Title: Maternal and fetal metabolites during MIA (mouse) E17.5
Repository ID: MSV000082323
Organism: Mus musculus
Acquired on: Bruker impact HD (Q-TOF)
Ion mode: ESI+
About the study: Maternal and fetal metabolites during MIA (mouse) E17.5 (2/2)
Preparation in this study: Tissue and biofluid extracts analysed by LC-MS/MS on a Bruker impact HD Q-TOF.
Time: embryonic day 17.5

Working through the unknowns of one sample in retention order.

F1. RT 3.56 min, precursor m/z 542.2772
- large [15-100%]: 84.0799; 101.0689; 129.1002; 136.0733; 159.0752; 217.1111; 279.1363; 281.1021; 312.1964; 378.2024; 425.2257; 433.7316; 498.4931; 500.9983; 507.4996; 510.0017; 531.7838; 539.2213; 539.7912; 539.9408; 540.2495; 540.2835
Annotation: By mass alone: 101.0689 C4H9N2O+, 84.0799 C5H10N+. Possible markers: 84.0799 (lysine or pipecolate immonium). No formula scored well. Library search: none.

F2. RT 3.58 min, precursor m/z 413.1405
- large [15-100%]: 86.0953 [C5H12N+]; 136.0600; 162.0402 [C6H4N5O+]; 213.1472; 281.0984; 413.1398 [C15H21N6O8+ precursor]
- small [0-15%]: 84.0785; 102.0539; 120.0630; 120.0800; 129.0995; 137.0638; 143.1171; 156.0809; 215.1376; 282.1046; 323.1700; 340.1972; 348.0699; 396.8770; 397.2135; 411.1959
Annotation: Likely N6-Threonylcarbamoyladenosine, CC(O)C(NC(=O)Nc1ncnc2c1ncn2C1OC(CO)C(O)C1O)C(=O)O or a close isomer (C15H20N6O8, [M+H]+). Estimated probability 0.87.
Possible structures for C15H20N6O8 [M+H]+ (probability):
  38% N6-Threonylcarbamoyladenosine, CC(O)C(NC(=O)Nc1ncnc2c1ncn2C1OC(CO)C(O)C1O)C(=O)O
  5% CC(O)C(NC(=O)N(c1ncnc2nc[nH]c12)C1OC(CO)C(O)C1O)C(=O)O
  3% CC(O)C(NC(=O)Nc1ncnc2nc[nH]c12)C(=O)OC1OC(CO)C(O)C1O
  54% not listed

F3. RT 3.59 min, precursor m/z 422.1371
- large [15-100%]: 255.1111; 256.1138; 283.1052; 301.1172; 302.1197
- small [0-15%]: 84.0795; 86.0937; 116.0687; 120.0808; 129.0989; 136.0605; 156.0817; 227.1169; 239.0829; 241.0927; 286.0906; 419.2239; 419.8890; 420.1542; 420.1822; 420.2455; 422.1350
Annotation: By mass alone: 120.0808 C8H10N+, 116.0687 C5H10NO2+, 84.0795 C5H10N+. No formula scored well. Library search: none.

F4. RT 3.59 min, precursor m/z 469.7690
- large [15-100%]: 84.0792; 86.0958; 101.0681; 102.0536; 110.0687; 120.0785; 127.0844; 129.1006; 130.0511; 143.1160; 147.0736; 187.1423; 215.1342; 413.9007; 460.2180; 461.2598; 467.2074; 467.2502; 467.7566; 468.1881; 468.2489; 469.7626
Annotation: By mass alone: 102.0536 C4H8NO2+, 86.0958 C5H12N+, 84.0792 C5H10N+. Possible markers: 86.0958 (leucine or isoleucine immonium), 84.0792 (lysine or pipecolate immonium). No formula scored well. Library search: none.

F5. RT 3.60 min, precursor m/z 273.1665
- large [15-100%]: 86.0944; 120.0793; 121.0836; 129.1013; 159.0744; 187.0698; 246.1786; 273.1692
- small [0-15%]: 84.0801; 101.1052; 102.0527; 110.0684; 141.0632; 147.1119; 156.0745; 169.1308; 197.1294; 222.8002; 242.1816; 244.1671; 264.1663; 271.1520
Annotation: By mass alone: 120.0793 C8H10N+, 84.0801 C5H10N+. Possible markers: 120.0793 (phenylalanine immonium). No formula scored well. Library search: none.

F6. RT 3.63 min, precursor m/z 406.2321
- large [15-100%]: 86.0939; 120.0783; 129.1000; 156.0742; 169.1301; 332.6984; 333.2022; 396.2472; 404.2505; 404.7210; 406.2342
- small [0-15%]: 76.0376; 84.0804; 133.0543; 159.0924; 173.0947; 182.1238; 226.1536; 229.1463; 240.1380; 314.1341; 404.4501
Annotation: By mass alone: 84.0804 C5H10N+, 76.0376 C2H6NO2+. Possible markers: 84.0804 (lysine or pipecolate immonium). No formula scored well. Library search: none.

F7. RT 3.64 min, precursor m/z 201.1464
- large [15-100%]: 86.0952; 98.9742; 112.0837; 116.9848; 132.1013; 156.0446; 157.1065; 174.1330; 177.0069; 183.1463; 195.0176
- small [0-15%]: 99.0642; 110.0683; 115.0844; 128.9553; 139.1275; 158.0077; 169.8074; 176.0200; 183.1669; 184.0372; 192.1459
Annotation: By mass alone: 132.1013 C6H14NO2+. No formula scored well. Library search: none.

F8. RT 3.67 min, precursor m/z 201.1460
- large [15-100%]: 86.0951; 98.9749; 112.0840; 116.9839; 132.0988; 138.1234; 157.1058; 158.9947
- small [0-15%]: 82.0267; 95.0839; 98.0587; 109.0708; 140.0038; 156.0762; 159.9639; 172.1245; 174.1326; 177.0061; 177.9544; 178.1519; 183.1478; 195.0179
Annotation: No formula scored well. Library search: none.
